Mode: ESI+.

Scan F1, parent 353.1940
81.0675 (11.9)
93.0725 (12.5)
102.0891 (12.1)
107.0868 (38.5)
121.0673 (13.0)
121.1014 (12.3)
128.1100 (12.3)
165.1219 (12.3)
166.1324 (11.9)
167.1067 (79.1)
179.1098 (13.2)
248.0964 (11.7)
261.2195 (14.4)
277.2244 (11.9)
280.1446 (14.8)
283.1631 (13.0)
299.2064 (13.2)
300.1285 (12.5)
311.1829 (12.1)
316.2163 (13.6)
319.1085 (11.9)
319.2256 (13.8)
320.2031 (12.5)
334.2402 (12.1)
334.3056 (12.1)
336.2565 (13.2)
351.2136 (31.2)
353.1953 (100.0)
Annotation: Best ion formula, uncertain: C17H30NaO6+. This ion alone may not settle the call. Retention time: 4.8 min.

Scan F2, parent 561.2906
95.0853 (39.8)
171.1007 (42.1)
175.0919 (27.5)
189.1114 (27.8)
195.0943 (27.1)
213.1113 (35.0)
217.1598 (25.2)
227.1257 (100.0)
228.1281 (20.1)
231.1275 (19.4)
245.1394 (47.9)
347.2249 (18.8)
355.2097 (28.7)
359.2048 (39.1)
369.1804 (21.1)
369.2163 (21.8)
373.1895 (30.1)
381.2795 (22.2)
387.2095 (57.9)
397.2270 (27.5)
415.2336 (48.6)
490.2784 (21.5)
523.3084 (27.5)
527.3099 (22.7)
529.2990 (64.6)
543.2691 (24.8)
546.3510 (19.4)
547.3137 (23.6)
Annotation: Mass differences fit C6H10O4 to 415.2336. Small ions: 95.0853 C7H11+. Retention time: 4.9 min.

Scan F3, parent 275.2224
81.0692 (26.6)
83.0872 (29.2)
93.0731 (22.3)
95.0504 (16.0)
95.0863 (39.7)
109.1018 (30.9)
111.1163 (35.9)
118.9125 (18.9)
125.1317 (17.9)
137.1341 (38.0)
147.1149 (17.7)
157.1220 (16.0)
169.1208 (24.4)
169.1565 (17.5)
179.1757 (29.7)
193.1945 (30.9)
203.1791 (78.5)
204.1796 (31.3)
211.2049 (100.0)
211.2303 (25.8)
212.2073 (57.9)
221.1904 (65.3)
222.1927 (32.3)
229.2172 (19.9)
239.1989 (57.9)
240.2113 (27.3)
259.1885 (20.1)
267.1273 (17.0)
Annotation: The ion is C15H31O4+. Retention time: 5.0 min.

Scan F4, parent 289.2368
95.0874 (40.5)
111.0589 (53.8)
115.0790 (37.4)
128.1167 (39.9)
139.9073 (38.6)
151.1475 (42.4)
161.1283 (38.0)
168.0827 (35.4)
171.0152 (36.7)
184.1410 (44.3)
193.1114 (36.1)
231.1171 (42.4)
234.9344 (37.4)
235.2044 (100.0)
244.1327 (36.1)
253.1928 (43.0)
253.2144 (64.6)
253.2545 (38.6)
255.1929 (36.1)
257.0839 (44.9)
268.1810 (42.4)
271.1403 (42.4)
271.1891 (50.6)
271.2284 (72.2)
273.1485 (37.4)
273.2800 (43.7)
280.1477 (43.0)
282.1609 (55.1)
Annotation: Best ion formula, uncertain: C16H33O4+. Much of the strong signal is not assigned to this ion. Retention time: 5.0 min.

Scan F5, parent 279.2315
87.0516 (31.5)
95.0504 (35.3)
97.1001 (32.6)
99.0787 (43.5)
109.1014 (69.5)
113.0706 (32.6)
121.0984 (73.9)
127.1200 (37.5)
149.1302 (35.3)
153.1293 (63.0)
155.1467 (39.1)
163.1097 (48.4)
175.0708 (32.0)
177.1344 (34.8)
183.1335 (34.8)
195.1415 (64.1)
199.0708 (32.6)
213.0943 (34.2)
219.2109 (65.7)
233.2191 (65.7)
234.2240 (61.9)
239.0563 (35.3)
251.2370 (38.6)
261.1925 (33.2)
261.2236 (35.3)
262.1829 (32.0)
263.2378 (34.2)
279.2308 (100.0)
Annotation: Best ion formula, uncertain: C18H31O2+. Much of the strong signal is not assigned to this ion. Retention time: 5.0 min.

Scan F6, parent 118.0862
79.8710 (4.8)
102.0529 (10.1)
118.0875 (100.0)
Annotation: Best ion formula, uncertain: C5H12NO2+. This scan alone may not settle the call. Retention time: 5.1 min.

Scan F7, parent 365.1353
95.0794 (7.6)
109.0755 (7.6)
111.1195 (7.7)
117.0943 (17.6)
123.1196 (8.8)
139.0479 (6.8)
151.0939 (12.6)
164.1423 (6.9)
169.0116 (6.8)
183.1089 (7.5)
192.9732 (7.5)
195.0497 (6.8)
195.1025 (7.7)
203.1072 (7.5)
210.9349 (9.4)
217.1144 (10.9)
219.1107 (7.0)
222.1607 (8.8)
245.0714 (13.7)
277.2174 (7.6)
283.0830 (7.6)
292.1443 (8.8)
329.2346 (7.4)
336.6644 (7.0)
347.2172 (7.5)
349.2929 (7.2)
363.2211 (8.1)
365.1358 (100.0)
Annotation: Best ion formula, uncertain: C20H22NaO5+. This scan alone may not settle the call. Retention time: 5.1 min.

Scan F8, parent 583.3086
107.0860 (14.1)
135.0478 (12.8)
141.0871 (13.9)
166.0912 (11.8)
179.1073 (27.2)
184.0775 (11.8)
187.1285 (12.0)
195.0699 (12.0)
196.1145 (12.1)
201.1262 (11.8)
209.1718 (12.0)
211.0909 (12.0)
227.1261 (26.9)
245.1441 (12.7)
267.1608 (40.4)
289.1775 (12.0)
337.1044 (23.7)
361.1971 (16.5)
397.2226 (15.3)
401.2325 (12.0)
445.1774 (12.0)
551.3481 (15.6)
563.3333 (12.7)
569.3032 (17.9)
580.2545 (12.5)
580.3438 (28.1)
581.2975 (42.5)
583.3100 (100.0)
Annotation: Best ion formula, uncertain: C28H48NaO11+. This ion alone may not settle the call. Retention time: 5.1 min.

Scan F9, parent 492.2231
85.0638 (3.7)
105.0358 (10.4)
112.0835 (3.6)
117.0907 (33.4) C6H13O2+
133.0824 (3.9)
147.1175 (3.8)
148.1270 (3.8)
149.0223 (6.2) C8H5O3+
149.0604 (100.0) C9H9O2+
150.0622 (6.4)
163.0746 (4.4) C10H11O2+
193.0464 (4.8)
193.0855 (40.2) C11H13O3+
203.1867 (3.6)
211.0966 (9.6) C11H15O4+
221.1163 (8.0) C13H17O3+
265.1052 (14.3)
281.1801 (3.7)
318.1432 (3.6)
319.3570 (3.7)
341.1024 (23.9)
341.1732 (3.8)
342.1069 (9.6)
399.1453 (4.2) C22H23O7+ (C3H11NO2 lost)
457.3260 (3.6)
475.1923 (9.6)
489.8297 (3.6)
490.2611 (5.3)
Annotation: Likely formula C25H30O9 ([M+NH4]+, ion C25H34NO9+). This scan alone may not settle the call. Retention time: 5.2 min.

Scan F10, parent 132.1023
86.0971 (79.0) C5H12N+ (CH2O2 lost)
87.0975 (23.6)
97.9895 (8.1)
102.9585 (6.9)
111.0191 (11.5)
115.1132 (10.5)
122.9257 (11.1)
132.1026 (100.0) C6H14NO2+ (precursor)
Annotation: Likely formula C6H13NO2 ([M+H]+, ion C6H14NO2+). This scan alone may not settle the call. Retention time: 5.2 min.
Ranked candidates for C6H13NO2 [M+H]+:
- 23% Leucine, CC(C)CC(N)C(=O)O
- 77% not listed

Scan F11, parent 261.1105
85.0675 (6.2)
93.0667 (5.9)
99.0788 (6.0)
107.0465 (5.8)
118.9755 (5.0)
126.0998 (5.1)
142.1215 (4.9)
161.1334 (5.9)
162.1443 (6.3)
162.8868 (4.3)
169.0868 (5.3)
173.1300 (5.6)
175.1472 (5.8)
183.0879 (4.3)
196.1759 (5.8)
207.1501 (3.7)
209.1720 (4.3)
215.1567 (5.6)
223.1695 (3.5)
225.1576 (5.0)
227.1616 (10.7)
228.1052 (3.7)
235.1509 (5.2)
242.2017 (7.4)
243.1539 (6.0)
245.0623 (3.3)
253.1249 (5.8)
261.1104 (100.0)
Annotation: Best ion formula, uncertain: C13H18NaO4+. This scan alone may not settle the call. Retention time: 5.2 min.

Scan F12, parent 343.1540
97.0649 (8.2) C6H9O+
105.0330 (40.7) C7H5O+
106.0381 (8.1)
107.0835 (11.8)
124.0811 (7.3)
125.0993 (7.2)
127.1107 (7.4) C8H15O+
128.1167 (8.0)
133.1008 (7.9) C10H13+
147.1139 (7.3)
163.0744 (100.0) C10H11O2+
164.0783 (9.6)
171.1271 (9.5)
174.9920 (8.1)
181.0495 (7.8) C9H9O4+
181.0843 (8.0)
189.1123 (9.3) C9H17O4+
212.0800 (9.0)
225.0741 (8.6)
229.1452 (9.9)
257.0840 (7.3)
263.2721 (7.6)
287.1986 (8.1)
291.1993 (7.2)
309.2087 (13.5)
309.2608 (8.1)
341.1949 (7.4)
341.2636 (8.4)
Annotation: Likely Di(propylene glycol) dibenzoate, CC(COCC(C)OC(=O)c1ccccc1)OC(=O)c1ccccc1 or a close isomer (C20H22O5, [M+H]+). Class: Benzene and substituted derivatives. Retention time: 5.2 min.
Ranked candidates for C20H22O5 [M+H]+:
- 43% Di(propylene glycol) dibenzoate, CC(COCC(C)OC(=O)c1ccccc1)OC(=O)c1ccccc1
- 12% 2-(2-benzoyloxypropoxy)propyl benzoate, CC(COC(=O)c1ccccc1)OCC(C)OC(=O)c1ccccc1
- 9% 3-(3-benzoyloxypropoxy)propyl benzoate, O=C(OCCCOCCCOC(=O)c1ccccc1)c1ccccc1
- 36% not listed

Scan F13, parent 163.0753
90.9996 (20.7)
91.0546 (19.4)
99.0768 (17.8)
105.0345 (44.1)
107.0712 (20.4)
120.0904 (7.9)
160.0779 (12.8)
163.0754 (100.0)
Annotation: The ion is C10H11O2+. May be an in-source fragment. Retention time: 5.3 min.

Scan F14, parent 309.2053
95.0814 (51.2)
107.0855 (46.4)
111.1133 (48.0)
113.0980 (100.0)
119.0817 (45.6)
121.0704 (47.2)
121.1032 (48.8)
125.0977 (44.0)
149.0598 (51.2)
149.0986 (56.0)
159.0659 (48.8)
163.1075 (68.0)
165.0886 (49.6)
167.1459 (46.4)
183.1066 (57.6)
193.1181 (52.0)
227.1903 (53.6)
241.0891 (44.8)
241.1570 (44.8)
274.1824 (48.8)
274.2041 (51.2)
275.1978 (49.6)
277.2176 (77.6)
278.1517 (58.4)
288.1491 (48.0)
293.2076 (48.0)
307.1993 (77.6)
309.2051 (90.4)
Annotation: Best ion formula, uncertain: C18H29O4+. This scan alone may not settle the call. Much of the strong signal is not assigned to this ion. Retention time: 5.3 min.

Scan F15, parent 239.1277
74.9930 (9.7)
79.0540 (9.9) C6H7+
81.0334 (8.3) C5H5O+
99.0806 (8.0) C6H11O+
105.0336 (46.3) C7H5O+
105.0668 (8.3)
106.0369 (17.8)
109.0984 (8.3)
110.0681 (7.7)
117.0912 (14.4) C6H13O2+
137.0930 (8.0)
137.1326 (10.3) C10H17+
141.0918 (10.7) C8H13O2+ (C5H6O2 lost)
163.0753 (100.0) C10H11O2+ (C3H8O2 lost)
163.1006 (10.9)
164.0839 (11.5) C10H12O2+•
178.0740 (8.1)
181.0841 (8.1)
194.1028 (12.8)
195.1026 (7.8) C11H15O3+ (C2H4O lost)
204.1880 (9.1)
211.2065 (8.9)
216.0759 (9.3)
221.1012 (9.0)
221.1256 (10.2)
221.1530 (8.4)
223.1419 (8.7)
239.1259 (24.4) C13H19O4+ (precursor)
Annotation: Likely formula C13H18O4 ([M+H]+, ion C13H19O4+). Class: Benzene and substituted derivatives. Retention time: 5.3 min.
Ranked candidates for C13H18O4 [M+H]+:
- 38% 1-(2-hydroxypropoxy)propan-2-yl benzoate, CC(O)COCC(C)OC(=O)c1ccccc1
- 11% 1-(1-hydroxypropan-2-yloxy)propan-2-yl benzoate, CC(CO)OCC(C)OC(=O)c1ccccc1
- 51% not listed

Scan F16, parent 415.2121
116.8858 (6.8)
119.0852 (100.0) C9H11+
120.0893 (17.7)
128.0829 (6.7)
133.0639 (10.3) C9H9O+
135.0788 (25.8)
137.1349 (7.2)
147.0661 (6.9) C6H11O4+
155.1071 (6.5) C9H15O2+
168.1006 (6.8)
169.0892 (11.8)
185.0971 (6.8) C13H13O+
187.0983 (7.4)
197.1291 (8.6)
202.0943 (6.6)
224.1295 (6.4)
227.1692 (6.7)
245.0590 (7.1)
252.0316 (6.7)
317.1333 (6.9)
331.2267 (7.1) C21H31O3+ (C3O3 lost)
341.3162 (7.2)
376.9604 (6.7)
379.2525 (9.7)
389.7569 (6.4)
406.7462 (7.4)
413.2876 (7.9)
415.2165 (11.5) C24H31O6+ (precursor)
Annotation: Likely formula C24H30O6 ([M+H]+, ion C24H31O6+). Retention time: 5.3 min.

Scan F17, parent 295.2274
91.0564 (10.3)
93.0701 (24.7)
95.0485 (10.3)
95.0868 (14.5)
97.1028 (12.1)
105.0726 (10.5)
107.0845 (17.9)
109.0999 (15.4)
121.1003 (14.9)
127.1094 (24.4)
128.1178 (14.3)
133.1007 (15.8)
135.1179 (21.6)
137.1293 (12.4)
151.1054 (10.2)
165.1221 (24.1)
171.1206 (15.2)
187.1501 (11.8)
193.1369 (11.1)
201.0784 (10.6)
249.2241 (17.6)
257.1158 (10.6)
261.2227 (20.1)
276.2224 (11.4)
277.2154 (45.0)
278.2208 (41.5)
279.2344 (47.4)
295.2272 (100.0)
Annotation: The ion is C18H31O3+. This scan alone may not settle the call. Retention time: 5.4 min.

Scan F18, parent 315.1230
105.0341 (15.0) C7H5O+
106.0383 (4.7)
109.0632 (3.6)
111.0799 (4.3) C7H11O+
121.1018 (3.8)
123.1183 (3.3)
127.1130 (3.3)
149.0597 (100.0) C9H9O2+
150.0635 (4.4)
157.0898 (3.3)
161.1335 (3.0)
179.1409 (3.1)
187.0605 (3.2)
189.1652 (3.5)
191.1415 (3.1)
249.2281 (4.1)
251.2310 (3.2)
253.2057 (3.5)
254.1475 (3.7)
268.2593 (3.3)
270.1902 (3.0)
277.2176 (5.2)
279.2259 (5.3)
281.2098 (5.6)
295.2254 (14.3)
296.2315 (9.3)
305.1532 (3.1)
Annotation: Likely formula C18H18O5 ([M+H]+, ion C18H19O5+). Retention time: 5.4 min.
Ranked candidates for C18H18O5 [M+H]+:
- 19% Diethylene glycol dibenzoate, O=C(OCCOCCOC(=O)c1ccccc1)c1ccccc1
- 81% not listed

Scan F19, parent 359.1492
105.0338 (17.6) C7H5O+
149.0605 (100.0) C9H9O2+
149.0934 (3.2)
150.0628 (12.6)
163.0744 (22.7) C10H11O2+
201.1513 (3.2)
343.2483 (4.4)
Annotation: Tentatively Triethylene glycol dibenzoate, O=C(OCCOCCOCCOC(=O)c1ccccc1)c1ccccc1 or a related isomer (C20H22O6, [M+H]+). This scan alone may not settle the call. Retention time: 5.5 min.
Ranked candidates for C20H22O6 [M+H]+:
- 39% Triethylene glycol dibenzoate, O=C(OCCOCCOCCOC(=O)c1ccccc1)c1ccccc1
- 61% not listed

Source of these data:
Species: Homo sapiens
Instrument: maXis
Preparation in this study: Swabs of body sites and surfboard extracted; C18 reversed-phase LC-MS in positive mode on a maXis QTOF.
This injection: material: skin swab: Hand; method: C18 reversed phase, positive mode, maXis
Data set: Surferbiome Ireland
Tags: surfer, american gut
MassIVE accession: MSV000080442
